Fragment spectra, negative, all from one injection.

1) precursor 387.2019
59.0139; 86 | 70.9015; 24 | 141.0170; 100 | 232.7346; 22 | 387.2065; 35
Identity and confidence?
Ion formula probably C19H31O8-. This scan alone may not settle the call. Much of the strong signal is not assigned to this ion. The spectrum may be mixed. Observed at 26.8 min. CE 30.

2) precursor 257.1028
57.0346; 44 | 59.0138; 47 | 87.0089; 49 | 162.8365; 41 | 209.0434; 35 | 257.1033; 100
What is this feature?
Ion formula probably C12H17O6-. The spectrum may be mixed. Observed at 26.9 min. CE 30.
Peaks: 57.0346 = C3H5O-; 59.0138 = C2H3O2-; 87.0089 = C3H3O3-; 257.1033 = C12H17O6- (precursor)

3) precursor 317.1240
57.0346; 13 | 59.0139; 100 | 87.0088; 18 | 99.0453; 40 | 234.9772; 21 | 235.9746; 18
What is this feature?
Ion formula probably C14H21O8-. This scan alone may not settle the call. The spectrum may be mixed. Observed at 26.9 min. CE 30.
Peaks: 57.0346 = C3H5O-; 59.0139 = C2H3O2-; 87.0088 = C3H3O3-; 99.0453 = C5H7O2-

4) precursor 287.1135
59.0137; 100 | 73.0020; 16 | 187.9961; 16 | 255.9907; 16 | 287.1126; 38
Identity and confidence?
Ion formula C13H19O7-; adduct and structure open. This scan alone may not settle the call. Observed at 26.9 min. CE 30.
Peaks: 59.0137 = C2H3O2-; 187.9961 = C6H4O7-•; 287.1126 = C13H19O7- (precursor)

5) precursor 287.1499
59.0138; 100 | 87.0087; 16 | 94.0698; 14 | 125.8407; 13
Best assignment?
Ion formula probably C14H23O6-. The spectrum may be mixed. Observed at 26.9 min. CE 30.
Peaks: 59.0138 = C2H3O2-; 87.0087 = C3H3O3-

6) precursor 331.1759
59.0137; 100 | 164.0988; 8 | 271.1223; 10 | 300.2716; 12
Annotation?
Ion formula probably C16H27O7-. The spectrum may be mixed. Observed at 26.8 min. CE 30.
Peaks: 59.0137 = C2H3O2-

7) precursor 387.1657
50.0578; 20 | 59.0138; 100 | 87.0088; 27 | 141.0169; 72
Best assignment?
Ion formula probably C18H27O9-. The spectrum may be mixed. Observed at 26.9 min. CE 30.
Peaks: 59.0138 = C2H3O2-; 87.0088 = C3H3O3-

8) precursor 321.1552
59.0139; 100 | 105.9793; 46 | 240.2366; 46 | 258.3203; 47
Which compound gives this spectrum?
Ion formula probably C14H25O8-. This scan alone may not settle the call. Much of the strong signal is not assigned to this ion. Observed at 26.8 min. CE 30.

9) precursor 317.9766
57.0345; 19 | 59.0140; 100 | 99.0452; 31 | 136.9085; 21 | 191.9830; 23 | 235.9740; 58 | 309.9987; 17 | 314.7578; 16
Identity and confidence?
No confident formula. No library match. The spectrum may be mixed. Observed at 26.9 min. CE 30.

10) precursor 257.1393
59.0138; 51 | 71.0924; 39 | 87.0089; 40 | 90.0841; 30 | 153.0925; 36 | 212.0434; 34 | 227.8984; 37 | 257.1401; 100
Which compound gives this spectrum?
Ion formula C13H21O5-; adduct and structure open. This scan alone may not settle the call. The spectrum may be mixed. Observed at 26.9 min. CE 30.

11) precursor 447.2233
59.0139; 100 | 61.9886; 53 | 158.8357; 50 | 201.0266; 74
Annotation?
Ion formula probably C21H35O10-. This scan alone may not settle the call. Observed at 26.8 min. CE 30.

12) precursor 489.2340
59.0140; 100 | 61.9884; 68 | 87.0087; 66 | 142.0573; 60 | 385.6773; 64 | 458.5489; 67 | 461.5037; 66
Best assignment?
Ion formula probably C23H37O11-. This scan alone may not settle the call. Much of the strong signal is not assigned to this ion. The spectrum may be mixed. Observed at 26.8 min. CE 30.

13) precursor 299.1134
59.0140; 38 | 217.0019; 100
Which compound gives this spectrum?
Ion formula probably C14H19O7-. This ion alone may not settle the call. The spectrum may be mixed. Observed at 26.8 min. CE 30.

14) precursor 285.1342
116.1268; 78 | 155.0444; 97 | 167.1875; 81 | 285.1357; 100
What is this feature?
Ion formula probably C14H21O6-. This scan alone may not settle the call. The spectrum may be mixed. Observed at 26.9 min. CE 30.

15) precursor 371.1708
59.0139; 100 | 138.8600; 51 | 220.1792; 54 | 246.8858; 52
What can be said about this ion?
Ion formula C18H27O8-; adduct and structure open. This scan alone may not settle the call. Much of the strong signal is not assigned to this ion. The spectrum may be mixed. Observed at 26.9 min. CE 30.

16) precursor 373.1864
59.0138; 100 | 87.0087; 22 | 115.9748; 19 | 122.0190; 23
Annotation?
Ion formula probably C18H29O8-. Observed at 26.9 min. CE 30.
Peaks: 59.0138 = C2H3O2-; 87.0087 = C3H3O3-; 115.9748 = C3O5-•

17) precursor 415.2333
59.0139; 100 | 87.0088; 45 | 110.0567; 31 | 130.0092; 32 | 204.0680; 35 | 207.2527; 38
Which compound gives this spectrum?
Ion formula C21H35O8-; adduct and structure open. This scan alone may not settle the call. The spectrum may be mixed. Observed at 26.9 min. CE 30.
Peaks: 59.0139 = C2H3O2-; 87.0088 = C3H3O3-

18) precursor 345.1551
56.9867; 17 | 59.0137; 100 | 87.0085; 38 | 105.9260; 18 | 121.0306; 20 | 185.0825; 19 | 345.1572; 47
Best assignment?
Ion formula probably C16H25O8-. Observed at 26.9 min. CE 30.
Peaks: 59.0137 = C2H3O2-; 87.0085 = C3H3O3-; 185.0825 = C9H13O4-; 345.1572 = C16H25O8- (precursor)

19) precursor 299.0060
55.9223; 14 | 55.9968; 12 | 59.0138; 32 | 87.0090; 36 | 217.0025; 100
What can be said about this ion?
No confident formula. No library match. The spectrum may be mixed. Observed at 26.9 min. CE 30.

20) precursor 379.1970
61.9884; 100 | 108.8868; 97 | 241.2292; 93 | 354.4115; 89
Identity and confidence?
Ion formula probably C17H31O9-. This scan alone may not settle the call. Much of the strong signal is not assigned to this ion. Observed at 26.9 min. CE 30.

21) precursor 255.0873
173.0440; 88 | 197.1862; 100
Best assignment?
Ion formula C12H15O6-; adduct and structure open. This scan alone may not settle the call. The spectrum may be mixed. Observed at 26.9 min. CE 30.

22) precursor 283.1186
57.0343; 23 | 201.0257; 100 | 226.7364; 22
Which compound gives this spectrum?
Ion formula probably C14H19O6-. This ion alone may not settle the call. The spectrum may be mixed. Observed at 26.8 min. CE 30.

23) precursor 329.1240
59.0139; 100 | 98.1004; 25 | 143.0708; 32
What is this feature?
Ion formula probably C15H21O8-. The spectrum may be mixed. Observed at 26.9 min. CE 30.
Peaks: 59.0139 = C2H3O2-; 143.0708 = C7H11O3-

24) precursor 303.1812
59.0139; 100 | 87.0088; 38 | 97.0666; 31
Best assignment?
Ion formula probably C15H27O6-. The spectrum may be mixed. Observed at 26.9 min. CE 30.
Peaks: 59.0139 = C2H3O2-; 87.0088 = C3H3O3-; 97.0666 = C6H9O-

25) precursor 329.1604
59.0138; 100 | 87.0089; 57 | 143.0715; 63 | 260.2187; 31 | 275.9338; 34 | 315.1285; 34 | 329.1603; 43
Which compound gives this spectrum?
Ion formula C16H25O7-; adduct and structure open. This scan alone may not settle the call. Observed at 26.9 min. CE 30.
Peaks: 59.0138 = C2H3O2-; 87.0089 = C3H3O3-; 143.0715 = C7H11O3-; 329.1603 = C16H25O7- (precursor)

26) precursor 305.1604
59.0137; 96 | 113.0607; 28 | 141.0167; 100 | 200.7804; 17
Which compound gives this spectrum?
Ion formula C14H25O7-; adduct and structure open. This ion alone may not settle the call. The spectrum may be mixed. Observed at 26.9 min. CE 30.
Peaks: 59.0137 = C2H3O2-; 113.0607 = C6H9O2-

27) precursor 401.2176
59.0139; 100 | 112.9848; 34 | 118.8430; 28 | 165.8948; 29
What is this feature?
Ion formula probably C20H33O8-. The spectrum may be mixed. Observed at 26.9 min. CE 30.
Peaks: 59.0139 = C2H3O2-

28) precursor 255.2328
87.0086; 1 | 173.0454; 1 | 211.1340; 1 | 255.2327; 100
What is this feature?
Ion formula C16H31O2-; adduct and structure open. This scan alone may not settle the call. Observed at 26.9 min. CE 30.

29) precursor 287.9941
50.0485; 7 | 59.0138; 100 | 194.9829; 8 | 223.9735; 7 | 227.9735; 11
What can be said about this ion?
Mass differences fit C2H4O2 to 227.9735. No confident formula. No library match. Observed at 26.9 min. CE 30.

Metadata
Source: Caenorhabditis elegans
Acquired on: Thermo Orbitrap ID-X Tribrid
Preparation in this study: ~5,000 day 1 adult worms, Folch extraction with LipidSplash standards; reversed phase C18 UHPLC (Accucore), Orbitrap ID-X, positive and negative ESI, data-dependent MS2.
Material: whole worms (day 1 adults)
Genotype: wild type
Method: negative mode lipidomics, C18
Medium: NGM plates with OP50, 51 mM NaCl
Time: day 1 adult
Data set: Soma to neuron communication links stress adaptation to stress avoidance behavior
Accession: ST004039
